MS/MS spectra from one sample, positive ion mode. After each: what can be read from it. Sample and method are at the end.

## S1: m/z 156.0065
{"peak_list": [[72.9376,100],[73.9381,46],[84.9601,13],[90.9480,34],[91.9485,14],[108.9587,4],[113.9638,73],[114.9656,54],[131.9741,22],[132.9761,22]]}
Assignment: Reads as inorganic or metal-containing ion. Confidence 0.80. Retention 737 s.

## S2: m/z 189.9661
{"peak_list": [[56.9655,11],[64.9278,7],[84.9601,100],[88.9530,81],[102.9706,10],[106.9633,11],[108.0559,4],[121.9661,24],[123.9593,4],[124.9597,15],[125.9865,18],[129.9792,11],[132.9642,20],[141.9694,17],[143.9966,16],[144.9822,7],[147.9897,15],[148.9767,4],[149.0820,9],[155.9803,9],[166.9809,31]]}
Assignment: Reads as inorganic or metal-containing ion. Confidence 0.80. Retention 736 s.

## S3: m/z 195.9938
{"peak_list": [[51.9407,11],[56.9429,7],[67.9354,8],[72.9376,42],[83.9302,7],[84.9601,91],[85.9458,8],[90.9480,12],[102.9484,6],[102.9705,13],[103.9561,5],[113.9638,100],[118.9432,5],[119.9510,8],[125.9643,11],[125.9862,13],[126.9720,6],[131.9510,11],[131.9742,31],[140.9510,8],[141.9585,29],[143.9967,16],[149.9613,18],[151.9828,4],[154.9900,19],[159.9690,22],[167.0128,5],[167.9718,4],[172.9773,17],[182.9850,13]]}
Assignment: Reads as inorganic or metal-containing ion. Confidence 0.80. Retention 737 s.

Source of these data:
Mass spectrometer: Q Exactive Plus
Preparation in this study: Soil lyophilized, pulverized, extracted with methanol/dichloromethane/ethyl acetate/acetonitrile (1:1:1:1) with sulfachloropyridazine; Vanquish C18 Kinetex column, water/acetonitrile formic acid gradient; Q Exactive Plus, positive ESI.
This injection: method: C18 reverse phase, positive mode, Q Exactive Plus; material: backyard soil; extract: methanol/dichloromethane/ethyl acetate/acetonitrile 1:1:1:1; state: OK; setting: city: Oklahoma City
Study: Universtiy of Oklahoma USA soils 2019
